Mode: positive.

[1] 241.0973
high: 241.096 [precursor]
mid: 169.076 [C11H9N2+ loss of C3H4O2]
low: 105.070 [C8H9+] 120.080 [C8H10N+] 144.083 156.079 168.068 [C11H8N2+•] 181.076 [C12H9N2+ loss of C2H4O2] 183.090 195.092 [C13H11N2+ loss of CH2O2]
Ion C14H13N2O2+, likely [M+H]+ of C14H12N2O2; structure open. (p = 0.77). RT = 2.6 min

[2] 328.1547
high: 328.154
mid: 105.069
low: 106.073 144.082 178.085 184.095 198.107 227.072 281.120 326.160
Ion C19H22NO4+, likely [M+H]+ of C19H21NO4; structure open. RT = 2.7 min

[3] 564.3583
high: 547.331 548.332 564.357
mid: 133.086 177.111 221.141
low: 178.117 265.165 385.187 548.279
Losses from the precursor: NH3 to 547.331. No formula scored well. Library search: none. RT = 2.7 min

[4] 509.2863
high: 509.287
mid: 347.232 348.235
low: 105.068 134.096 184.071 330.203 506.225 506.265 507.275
Losses from the precursor: C6H10O5 to 347.232. By mass alone: 134.096 C9H12N+. No formula scored well. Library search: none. RT = 2.8 min

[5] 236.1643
high: 105.070 [C8H9+] 134.096 [C9H12N+] 236.164 [precursor]
mid: 103.053
low: 106.073 117.070 [C9H9+] 121.063 135.099 206.159 234.127
Ion C14H22NO2+, likely [M+H]+ of C14H21NO2; structure open. A better scan would help confirm this. (p = 0.88). RT = 2.8 min.
Structure candidates for C14H21NO2 [M+H]+, most likely first: CCCCCOC(=O)NCCc1ccccc1 (in silico): 0.07; 6-hydroxy-N-(2-phenylethyl)hexanamide, O=C(CCCCCO)NCCc1ccccc1 (in silico): 0.03; not listed: 0.90

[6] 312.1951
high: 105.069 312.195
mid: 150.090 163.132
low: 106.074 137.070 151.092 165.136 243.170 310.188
Ion formula probably C20H26NO2+. RT = 2.8 min

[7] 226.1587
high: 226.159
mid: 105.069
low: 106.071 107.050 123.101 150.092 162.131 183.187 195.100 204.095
Ion formula probably C16H20N+. RT = 2.8 min

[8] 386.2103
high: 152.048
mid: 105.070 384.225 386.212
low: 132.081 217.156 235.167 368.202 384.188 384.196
By mass alone: 132.081 C9H10N+, 105.070 C8H9+. Tentative formulas, best first: C18H32N3O4S+ (69% of fragment height). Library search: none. RT = 2.8 min

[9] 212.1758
high: 170.154 [C10H20NO+ loss of CH2N2] 212.175 [precursor]
mid: 152.142 [C10H18N+ loss of CH4N2O]
low: 109.100 [C8H13+] 114.127 [C7H16N+ loss of C4H6N2O] 153.148 156.151 166.123 [C10H16NO+ loss of CH6N2] 171.158 194.164 [C11H20N3+ loss of H2O]
Ion C11H22N3O+, likely [M+H]+ of C11H21N3O; structure open. (p = 0.78). RT = 2.8 min

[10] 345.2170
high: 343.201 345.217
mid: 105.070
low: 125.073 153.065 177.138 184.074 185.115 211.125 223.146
By mass alone: 105.070 C8H9+. No formula scored well. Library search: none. RT = 2.9 min

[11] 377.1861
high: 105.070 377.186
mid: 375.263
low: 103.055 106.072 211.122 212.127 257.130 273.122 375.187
By mass alone: 105.070 C8H9+, 103.055 C8H7+. No formula scored well. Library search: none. RT = 2.9 min

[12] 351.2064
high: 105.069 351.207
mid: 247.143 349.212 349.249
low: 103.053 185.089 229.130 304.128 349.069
Ion C22H27N2O2+, likely [M+H]+ of C22H26N2O2; structure open. RT = 2.9 min

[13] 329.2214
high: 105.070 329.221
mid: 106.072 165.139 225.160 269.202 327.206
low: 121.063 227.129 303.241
By mass alone: 165.139 C10H17N2+, 105.070 C8H9+. Tentative formulas, best first: C20H29N2O2+ (52% of fragment height). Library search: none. RT = 2.9 min

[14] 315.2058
high: 315.207 [precursor]
mid: 105.070 [C8H9+]
low: 123.055 [C6H7N2O+] 151.125 185.108 [C12H13N2+] 193.134 [C11H17N2O+] 227.118 [C14H15N2O+ loss of C5H12O] 229.132 [C14H17N2O+ loss of C5H10O] 245.128 [C14H17N2O2+ loss of C5H10] 313.192
Ion C19H27N2O2+, likely [M+H]+ of C19H26N2O2; structure open. A better scan would help confirm this. (p = 0.75). RT = 2.9 min

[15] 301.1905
high: 105.070 [C8H9+] 301.190 [precursor]
mid: 299.211
low: 106.073 122.096 [C8H12N+] 129.066 [C5H9N2O2+] 187.121 197.131 [C15H17+] 223.093 241.143
Ion C18H25N2O2+, likely [M+H]+ of C18H24N2O2; structure open. A better scan would help confirm this. (p = 0.81). RT = 2.9 min

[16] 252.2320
high: 105.070 [C8H9+]
mid: 103.054 [C8H7+]
low: 106.073 252.231 [precursor]
Ion formula probably C16H30NO+. (p = 0.86). RT = 2.9 min

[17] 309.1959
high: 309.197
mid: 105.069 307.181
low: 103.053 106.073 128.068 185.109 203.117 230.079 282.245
Ion formula probably C20H25N2O+. RT = 2.9 min

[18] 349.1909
high: 105.070 [C8H9+] 349.191 [precursor]
low: 185.109 227.116 245.128 [C14H17N2O2+] 258.118 320.176 331.238 347.173 347.230
Ion C22H25N2O2+, likely [M+H]+ of C22H24N2O2; structure open. (p = 0.82). RT = 3.0 min

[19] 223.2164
high: 223.217 [precursor]
mid: 153.139 [C9H17N2+ loss of C5H10]
low: 103.053 105.071 119.048 151.121 154.142 162.090 204.138 221.195
Ion C14H27N2+, likely [M+H]+ of C14H26N2; structure open. A better scan would help confirm this. (p = 0.89). RT = 3.0 min

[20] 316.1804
high: 105.070 [C8H9+] 144.081 [C10H10N+] 173.107 [C11H13N2+] 316.180 [precursor]
mid: 106.074 117.070 [C9H9+] 143.076 212.200 215.120 314.230
Ion C21H22N3+, likely [M+H]+ of C21H21N3; structure open. (p = 0.72). RT = 3.0 min

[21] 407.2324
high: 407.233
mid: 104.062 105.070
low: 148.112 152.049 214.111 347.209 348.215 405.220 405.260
Losses from the precursor: C2H4O2 to 347.209. By mass alone: 148.112 C10H14N+, 105.070 C8H9+. No formula scored well. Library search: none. RT = 3.0 min

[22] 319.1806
high: 105.070 [C8H9+] 319.180 [precursor]
low: 103.055 [C8H7+] 162.971 187.121 188.106 [C12H14NO+] 229.132 [C14H17N2O+ loss of C7H6] 257.127 317.148 317.222
Ion C21H23N2O+, likely [M+H]+ of C21H22N2O; structure open. (p = 0.82). RT = 3.0 min

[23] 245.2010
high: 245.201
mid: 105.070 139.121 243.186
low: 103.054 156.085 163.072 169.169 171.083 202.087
By mass alone: 105.070 C8H9+, 103.054 C8H7+. No formula scored well. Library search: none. RT = 3.0 min

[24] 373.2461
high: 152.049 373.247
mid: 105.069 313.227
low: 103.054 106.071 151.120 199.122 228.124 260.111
By mass alone: 105.069 C8H9+, 103.054 C8H7+. No formula scored well. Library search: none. RT = 3.0 min

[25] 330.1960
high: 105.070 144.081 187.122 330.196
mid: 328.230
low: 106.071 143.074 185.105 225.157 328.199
By mass alone: 144.081 C10H10N+, 105.070 C8H9+. No formula scored well. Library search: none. RT = 3.0 min

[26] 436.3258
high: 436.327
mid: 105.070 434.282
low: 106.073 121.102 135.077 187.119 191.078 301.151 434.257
By mass alone: 121.102 C9H13+, 105.070 C8H9+. No formula scored well. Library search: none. RT = 3.0 min

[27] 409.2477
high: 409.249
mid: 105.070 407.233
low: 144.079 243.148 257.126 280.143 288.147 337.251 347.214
By mass alone: 105.070 C8H9+. No formula scored well. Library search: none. RT = 3.1 min

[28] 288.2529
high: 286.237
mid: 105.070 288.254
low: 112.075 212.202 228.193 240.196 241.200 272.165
Ion formula probably C16H34NO3+. RT = 3.1 min

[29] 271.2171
high: 271.217 [precursor]
mid: 105.070 [C8H9+]
low: 97.076 [C5H9N2+] 103.054 [C8H7+] 106.073 165.138 [C10H17N2+] 167.154 [C10H19N2+] 201.139 [C13H17N2+ loss of C5H10] 202.141 216.135
Ion formula probably C18H27N2+. (p = 0.69). RT = 3.1 min

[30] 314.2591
high: 105.069 [C8H9+] 287.250 [C19H31N2+ loss of HCN] 314.259 [precursor]
mid: 173.108 [C11H13N2+] 312.243
low: 106.074 114.127 [C7H16N+] 148.113 [C10H14N+] 174.112 288.254
Ion formula probably C20H32N3+. (p = 0.61). RT = 3.1 min

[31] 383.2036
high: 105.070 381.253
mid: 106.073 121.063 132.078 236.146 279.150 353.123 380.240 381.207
By mass alone: 105.070 C8H9+. No formula scored well. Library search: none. RT = 3.1 min

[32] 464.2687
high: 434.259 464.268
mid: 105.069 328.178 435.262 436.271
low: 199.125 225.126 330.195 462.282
Losses from the precursor: CO to 436.271, CH2O to 434.259. No formula scored well. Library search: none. RT = 3.2 min

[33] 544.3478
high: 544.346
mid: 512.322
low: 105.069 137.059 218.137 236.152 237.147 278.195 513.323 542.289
Losses from the precursor: CH4O to 512.322. By mass alone: 105.069 C8H9+. No formula scored well. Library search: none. RT = 3.2 min

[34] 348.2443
high: 105.070 [C8H9+] 348.243 [precursor]
mid: 132.080 [C9H10N+] 148.112 [C10H14N+] 173.107 [C11H13N2+] 321.232 [C22H29N2+ loss of HCN]
low: 106.073 146.097 [C10H12N+] 188.143 [C13H18N+] 322.235
Ion C23H30N3+, likely [M+H]+ of C23H29N3; structure open. (p = 0.74). RT = 3.2 min

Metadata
Sample origin: Cyanobacteria
Instrument: maXis
Study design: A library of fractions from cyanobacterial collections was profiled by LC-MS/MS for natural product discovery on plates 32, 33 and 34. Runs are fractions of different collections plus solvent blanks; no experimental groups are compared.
Data set: Cyanobacteria Plate 32 33 34
MassIVE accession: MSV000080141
